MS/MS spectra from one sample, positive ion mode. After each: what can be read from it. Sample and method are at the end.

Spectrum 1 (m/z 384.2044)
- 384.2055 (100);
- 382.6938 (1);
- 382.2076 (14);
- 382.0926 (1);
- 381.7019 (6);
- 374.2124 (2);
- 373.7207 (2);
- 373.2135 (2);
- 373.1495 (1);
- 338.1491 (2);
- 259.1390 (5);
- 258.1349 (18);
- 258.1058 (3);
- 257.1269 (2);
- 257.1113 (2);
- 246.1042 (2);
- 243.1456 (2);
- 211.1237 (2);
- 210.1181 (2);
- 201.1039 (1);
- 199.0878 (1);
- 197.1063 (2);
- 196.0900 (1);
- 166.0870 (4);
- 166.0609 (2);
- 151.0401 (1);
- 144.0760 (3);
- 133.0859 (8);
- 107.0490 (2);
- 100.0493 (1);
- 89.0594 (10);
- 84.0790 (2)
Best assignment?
By mass alone: 144.0760 C5H10N3O2+, 133.0859 C6H13O3+, 107.0490 C7H7O+, 100.0493 C3H6N3O+, 89.0594 C4H9O2+. Often a marker: 133.0859 (polyethylene glycol unit), 89.0594 (polyethylene glycol unit); isomers are possible. tR 3.0 min.

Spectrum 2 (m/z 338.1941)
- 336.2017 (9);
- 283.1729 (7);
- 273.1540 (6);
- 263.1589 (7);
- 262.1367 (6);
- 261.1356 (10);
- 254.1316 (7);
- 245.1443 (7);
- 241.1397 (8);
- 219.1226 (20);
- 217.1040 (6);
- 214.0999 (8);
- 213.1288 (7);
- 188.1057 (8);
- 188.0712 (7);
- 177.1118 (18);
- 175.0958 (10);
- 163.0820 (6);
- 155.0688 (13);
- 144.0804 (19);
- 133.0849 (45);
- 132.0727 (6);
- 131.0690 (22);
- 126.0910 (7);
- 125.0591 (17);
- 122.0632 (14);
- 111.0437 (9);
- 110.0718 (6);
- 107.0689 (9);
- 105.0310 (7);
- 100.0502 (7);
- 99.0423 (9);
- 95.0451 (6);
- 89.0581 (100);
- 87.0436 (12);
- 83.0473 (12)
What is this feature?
By mass alone: 144.0804 C10H10N+, 126.0910 C7H12NO+, 125.0591 C7H9O2+, 111.0437 C6H7O2+, 107.0689 C4H11O3+, 87.0436 C4H7O2+. tR 2.9 min.

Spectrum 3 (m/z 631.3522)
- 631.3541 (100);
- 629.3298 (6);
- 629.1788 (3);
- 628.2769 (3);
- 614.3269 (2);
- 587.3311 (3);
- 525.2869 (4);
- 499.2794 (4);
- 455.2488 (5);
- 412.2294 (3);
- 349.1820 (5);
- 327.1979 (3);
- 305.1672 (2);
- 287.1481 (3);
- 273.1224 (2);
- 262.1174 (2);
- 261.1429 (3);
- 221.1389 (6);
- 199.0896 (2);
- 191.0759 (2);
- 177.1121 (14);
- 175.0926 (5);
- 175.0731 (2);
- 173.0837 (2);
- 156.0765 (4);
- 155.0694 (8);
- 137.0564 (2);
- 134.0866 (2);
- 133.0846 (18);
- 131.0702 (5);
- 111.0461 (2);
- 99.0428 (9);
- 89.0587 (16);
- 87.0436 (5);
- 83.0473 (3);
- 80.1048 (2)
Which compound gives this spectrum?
Best ion formula, uncertain: C28H55O15+. Estimated probability 0.79. tR 2.8 min.
Peak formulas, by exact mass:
87.0436 C4H7O2+
89.0587 C4H9O2+
99.0428 C5H7O2+
131.0702 C6H11O3+
133.0846 C6H13O3+
155.0694 C8H11O3+
177.1121 C8H17O4+
262.1174 C15H18O4+•
287.1481 C14H23O6+
327.1979 C14H31O8+
349.1820 C16H29O8+
525.2869 C24H45O12+ loss of C4H10O3
631.3541 C28H55O15+ precursor
Structure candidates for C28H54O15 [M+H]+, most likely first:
CC(=O)OCCOCCOCCOCCOCCOCCOCCOCCOCCOCCOCCOCCOC(C)=O, p=14%
COC(=O)CCOCCOCCOCCOCCOCCOCCOCCOCCOCCOCCOCCC(=O)OC, p=4%
something else, p=82%

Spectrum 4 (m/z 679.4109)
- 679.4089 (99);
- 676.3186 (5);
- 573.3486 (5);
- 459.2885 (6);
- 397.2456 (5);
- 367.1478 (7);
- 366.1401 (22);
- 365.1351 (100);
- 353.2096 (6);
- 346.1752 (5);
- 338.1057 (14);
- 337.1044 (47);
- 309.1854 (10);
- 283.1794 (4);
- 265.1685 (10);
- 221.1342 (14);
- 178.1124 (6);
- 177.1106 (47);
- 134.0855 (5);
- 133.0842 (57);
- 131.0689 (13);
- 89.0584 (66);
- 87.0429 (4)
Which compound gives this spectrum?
Ion formula C30H63O16+; adduct and structure open. tR 2.9 min.

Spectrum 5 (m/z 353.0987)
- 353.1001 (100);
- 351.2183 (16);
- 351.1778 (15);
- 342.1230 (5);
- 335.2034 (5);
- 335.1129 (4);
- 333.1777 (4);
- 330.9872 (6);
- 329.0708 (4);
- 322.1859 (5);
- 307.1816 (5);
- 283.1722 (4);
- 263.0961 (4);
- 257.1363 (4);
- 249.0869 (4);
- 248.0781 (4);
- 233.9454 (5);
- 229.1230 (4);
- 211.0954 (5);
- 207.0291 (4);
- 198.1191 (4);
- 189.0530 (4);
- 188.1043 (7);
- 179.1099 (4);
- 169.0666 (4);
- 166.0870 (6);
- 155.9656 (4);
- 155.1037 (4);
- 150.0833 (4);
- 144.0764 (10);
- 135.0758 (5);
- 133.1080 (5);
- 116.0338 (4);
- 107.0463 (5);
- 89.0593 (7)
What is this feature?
By mass alone: 116.0338 C4H6NO3+, 89.0593 C4H9O2+. Often a marker: 89.0593 (polyethylene glycol unit); isomers are possible. tR 3.0 min.

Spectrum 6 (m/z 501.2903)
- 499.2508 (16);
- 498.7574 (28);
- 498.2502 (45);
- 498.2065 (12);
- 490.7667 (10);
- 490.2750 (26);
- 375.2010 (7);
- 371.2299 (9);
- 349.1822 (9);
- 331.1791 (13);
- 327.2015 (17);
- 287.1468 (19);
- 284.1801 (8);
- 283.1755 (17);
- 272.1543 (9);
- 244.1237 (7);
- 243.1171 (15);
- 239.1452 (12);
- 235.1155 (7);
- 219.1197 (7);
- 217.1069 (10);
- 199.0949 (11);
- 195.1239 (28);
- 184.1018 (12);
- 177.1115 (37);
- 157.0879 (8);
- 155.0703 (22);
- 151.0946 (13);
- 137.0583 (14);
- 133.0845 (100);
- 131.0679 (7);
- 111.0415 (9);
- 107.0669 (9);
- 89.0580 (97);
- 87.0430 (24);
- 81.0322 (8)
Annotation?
Best ion formula, uncertain: C22H45O12+. A better scan would help confirm this. tR 3.0 min.

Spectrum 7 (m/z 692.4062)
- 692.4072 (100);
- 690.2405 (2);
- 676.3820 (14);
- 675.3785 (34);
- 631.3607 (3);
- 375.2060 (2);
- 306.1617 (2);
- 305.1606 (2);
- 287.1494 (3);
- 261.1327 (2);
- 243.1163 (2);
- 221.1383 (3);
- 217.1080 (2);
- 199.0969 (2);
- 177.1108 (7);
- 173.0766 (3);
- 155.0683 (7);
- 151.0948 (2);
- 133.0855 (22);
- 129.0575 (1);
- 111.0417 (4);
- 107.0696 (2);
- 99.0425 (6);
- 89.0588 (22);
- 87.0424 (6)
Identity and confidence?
Precursor loses NH3 to 675.3785. By mass alone: 133.0855 C6H13O3+, 107.0696 C4H11O3+, 89.0588 C4H9O2+. Often a marker: 133.0855 (polyethylene glycol unit), 89.0588 (polyethylene glycol unit); isomers are possible. tR 2.8 min.

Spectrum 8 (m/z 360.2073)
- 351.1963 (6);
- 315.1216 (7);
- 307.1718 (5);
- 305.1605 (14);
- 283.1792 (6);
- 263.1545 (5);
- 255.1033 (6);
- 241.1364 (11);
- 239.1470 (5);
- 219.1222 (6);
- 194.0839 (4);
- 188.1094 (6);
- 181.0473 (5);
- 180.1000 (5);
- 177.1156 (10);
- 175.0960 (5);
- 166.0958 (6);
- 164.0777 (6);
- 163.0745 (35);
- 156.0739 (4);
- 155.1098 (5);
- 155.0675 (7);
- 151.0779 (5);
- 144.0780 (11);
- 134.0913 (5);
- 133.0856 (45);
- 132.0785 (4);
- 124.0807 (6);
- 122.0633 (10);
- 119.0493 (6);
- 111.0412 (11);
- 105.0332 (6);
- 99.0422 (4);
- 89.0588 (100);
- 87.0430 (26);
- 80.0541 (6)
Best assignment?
By mass alone: 166.0958 C8H12N3O+, 133.0856 C6H13O3+, 89.0588 C4H9O2+, 87.0430 C4H7O2+. Often a marker: 133.0856 (polyethylene glycol unit), 89.0588 (polyethylene glycol unit); isomers are possible. tR 2.9 min.

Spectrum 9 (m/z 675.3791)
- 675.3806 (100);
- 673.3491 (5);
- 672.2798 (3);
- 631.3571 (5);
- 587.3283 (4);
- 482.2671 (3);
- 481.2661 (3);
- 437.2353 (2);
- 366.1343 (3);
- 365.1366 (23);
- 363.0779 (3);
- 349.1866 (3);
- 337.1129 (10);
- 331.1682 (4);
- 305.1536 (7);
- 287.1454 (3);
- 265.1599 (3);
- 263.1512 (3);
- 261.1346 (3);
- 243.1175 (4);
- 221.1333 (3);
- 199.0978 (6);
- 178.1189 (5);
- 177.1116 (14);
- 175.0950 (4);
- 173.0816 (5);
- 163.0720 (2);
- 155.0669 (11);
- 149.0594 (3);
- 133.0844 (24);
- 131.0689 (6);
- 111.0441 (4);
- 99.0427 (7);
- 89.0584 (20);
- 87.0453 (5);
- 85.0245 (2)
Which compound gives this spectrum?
By mass alone: 111.0441 C6H7O2+, 89.0584 C4H9O2+. Often a marker: 89.0584 (polyethylene glycol unit); isomers are possible. tR 2.9 min.

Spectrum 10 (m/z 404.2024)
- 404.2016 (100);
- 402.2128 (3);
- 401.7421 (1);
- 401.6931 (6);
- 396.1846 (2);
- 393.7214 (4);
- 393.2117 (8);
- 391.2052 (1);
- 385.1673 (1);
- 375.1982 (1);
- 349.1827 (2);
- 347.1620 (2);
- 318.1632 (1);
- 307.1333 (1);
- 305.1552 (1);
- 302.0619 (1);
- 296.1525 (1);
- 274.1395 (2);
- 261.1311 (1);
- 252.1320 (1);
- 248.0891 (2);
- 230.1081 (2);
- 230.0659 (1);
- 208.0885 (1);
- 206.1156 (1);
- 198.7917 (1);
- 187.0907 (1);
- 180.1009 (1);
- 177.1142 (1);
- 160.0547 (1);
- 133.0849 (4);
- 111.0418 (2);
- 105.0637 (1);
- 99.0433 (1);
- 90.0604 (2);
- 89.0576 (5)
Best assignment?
Best ion formula, uncertain: C20H31NNaO6+. This ion alone may not settle the call. tR 3.0 min.

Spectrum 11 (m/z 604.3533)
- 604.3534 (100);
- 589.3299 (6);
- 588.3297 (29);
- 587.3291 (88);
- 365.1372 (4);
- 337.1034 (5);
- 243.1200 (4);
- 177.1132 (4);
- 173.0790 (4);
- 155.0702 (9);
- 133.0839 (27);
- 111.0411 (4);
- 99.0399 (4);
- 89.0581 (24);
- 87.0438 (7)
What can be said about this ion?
Ion formula C26H54NO14+; adduct and structure open. A better scan would help confirm this. tR 2.7 min.

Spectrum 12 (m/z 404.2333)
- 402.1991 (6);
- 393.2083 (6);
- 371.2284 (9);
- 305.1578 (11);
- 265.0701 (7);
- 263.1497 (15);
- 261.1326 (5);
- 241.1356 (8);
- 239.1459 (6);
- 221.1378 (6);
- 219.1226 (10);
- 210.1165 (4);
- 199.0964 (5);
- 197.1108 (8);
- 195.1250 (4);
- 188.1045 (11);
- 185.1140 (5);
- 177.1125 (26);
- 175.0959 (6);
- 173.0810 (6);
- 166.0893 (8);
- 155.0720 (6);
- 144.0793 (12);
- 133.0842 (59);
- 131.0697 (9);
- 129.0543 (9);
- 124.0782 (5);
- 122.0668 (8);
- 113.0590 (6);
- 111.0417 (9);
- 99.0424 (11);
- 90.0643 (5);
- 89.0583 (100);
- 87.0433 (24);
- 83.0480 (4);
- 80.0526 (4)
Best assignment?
By mass alone: 144.0793 C10H10N+, 131.0697 C6H11O3+, 129.0543 C6H9O3+, 87.0433 C4H7O2+. tR 3.0 min.

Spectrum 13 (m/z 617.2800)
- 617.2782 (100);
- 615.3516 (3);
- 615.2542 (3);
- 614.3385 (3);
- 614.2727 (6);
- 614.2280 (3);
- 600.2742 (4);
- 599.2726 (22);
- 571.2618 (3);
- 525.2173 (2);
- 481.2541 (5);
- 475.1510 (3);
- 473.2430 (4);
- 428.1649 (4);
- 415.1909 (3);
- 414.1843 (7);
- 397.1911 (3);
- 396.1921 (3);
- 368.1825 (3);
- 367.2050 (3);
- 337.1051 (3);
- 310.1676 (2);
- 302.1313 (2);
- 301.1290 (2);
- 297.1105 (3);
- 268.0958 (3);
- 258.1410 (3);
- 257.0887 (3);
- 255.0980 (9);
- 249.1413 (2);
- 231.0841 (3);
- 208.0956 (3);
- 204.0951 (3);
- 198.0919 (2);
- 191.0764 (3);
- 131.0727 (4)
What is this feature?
Tentative formulas, best first: C33H40F3N2O6+ (score 0.83, explains 86%). The first would be C33H39F3N2O6 as [M+H]+. Under C33H40F3N2O6+: main product ions: 599.2726 C33H38F3N2O5+, 396.1921 C25H25F3N+, 302.1313 C21H17FN+, 257.0887 C12H12F3N2O+, 208.0956 C11H14NO3+. tR 2.6 min.

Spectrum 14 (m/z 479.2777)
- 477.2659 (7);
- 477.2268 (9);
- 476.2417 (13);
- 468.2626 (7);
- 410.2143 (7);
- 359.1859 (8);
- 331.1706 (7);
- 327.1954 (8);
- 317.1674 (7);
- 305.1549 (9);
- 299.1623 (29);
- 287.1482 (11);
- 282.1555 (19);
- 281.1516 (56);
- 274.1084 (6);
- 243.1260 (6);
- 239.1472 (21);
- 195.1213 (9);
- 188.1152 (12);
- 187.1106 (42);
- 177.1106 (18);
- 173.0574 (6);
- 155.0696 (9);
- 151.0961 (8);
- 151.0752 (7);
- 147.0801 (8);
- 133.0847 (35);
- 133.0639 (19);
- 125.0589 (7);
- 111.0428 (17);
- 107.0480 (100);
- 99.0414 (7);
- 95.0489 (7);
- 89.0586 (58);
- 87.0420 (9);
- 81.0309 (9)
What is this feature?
Best ion formula, uncertain: C30H39O5+. A better scan would help confirm this. Estimated probability 0.76. tR 3.0 min.
Peak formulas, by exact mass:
95.0489 C6H7O+
107.0480 C7H7O+
111.0428 C6H7O2+
125.0589 C7H9O2+
133.0639 C9H9O+
147.0801 C10H11O+
151.0752 C9H11O2+
151.0961 C6H15O4+
155.0696 C8H11O3+
187.1106 C13H15O+
195.1213 C8H19O5+
281.1516 C19H21O2+ loss of C11H18O3
299.1623 C19H23O3+ loss of C11H16O2
327.1954 C21H27O3+ loss of C9H12O2

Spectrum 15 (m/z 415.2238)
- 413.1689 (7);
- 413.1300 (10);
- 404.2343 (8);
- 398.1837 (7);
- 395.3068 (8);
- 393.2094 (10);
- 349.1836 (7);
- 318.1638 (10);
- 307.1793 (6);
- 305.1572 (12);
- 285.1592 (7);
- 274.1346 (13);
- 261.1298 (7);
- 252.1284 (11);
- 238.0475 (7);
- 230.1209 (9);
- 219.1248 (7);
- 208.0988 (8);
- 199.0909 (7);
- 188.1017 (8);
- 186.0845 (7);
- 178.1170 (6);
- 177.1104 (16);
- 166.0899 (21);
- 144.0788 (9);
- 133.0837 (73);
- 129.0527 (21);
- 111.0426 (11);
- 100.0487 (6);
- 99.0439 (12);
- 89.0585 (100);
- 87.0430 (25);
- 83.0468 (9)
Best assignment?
By mass alone: 99.0439 C5H7O2+, 89.0585 C4H9O2+, 87.0430 C4H7O2+. Often a marker: 89.0585 (polyethylene glycol unit); isomers are possible. tR 3.0 min.

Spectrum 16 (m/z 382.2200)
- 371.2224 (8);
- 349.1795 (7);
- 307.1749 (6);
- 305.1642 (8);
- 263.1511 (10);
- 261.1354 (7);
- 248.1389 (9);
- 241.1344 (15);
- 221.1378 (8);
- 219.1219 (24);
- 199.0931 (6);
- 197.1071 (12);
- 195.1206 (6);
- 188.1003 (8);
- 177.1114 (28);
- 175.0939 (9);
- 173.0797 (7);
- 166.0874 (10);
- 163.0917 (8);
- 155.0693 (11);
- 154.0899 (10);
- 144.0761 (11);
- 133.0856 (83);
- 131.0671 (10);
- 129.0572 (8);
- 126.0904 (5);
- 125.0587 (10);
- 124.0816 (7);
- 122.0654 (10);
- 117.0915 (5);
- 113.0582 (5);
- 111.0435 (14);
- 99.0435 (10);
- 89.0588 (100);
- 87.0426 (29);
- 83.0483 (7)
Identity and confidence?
Best ion formula, uncertain: C20H32NO6+. A better scan would help confirm this. Estimated probability 0.74. tR 3.0 min.
Peak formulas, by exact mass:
83.0483 C5H7O+
87.0426 C4H7O2+
89.0588 C4H9O2+
99.0435 C5H7O2+
111.0435 C6H7O2+
113.0582 C6H9O2+
125.0587 C7H9O2+
126.0904 C7H12NO+
133.0856 C6H13O3+
155.0693 C8H11O3+
173.0797 C8H13O4+
177.1114 C8H17O4+
195.1206 C8H19O5+ loss of C12H13NO
219.1219 C10H19O5+ loss of C10H13NO
221.1378 C10H21O5+ loss of C10H11NO

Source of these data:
Organism: Homo sapiens
Mass spectrometer: maXis
Sample metadata: material: feces
Dataset: Danone fermentation study
Repository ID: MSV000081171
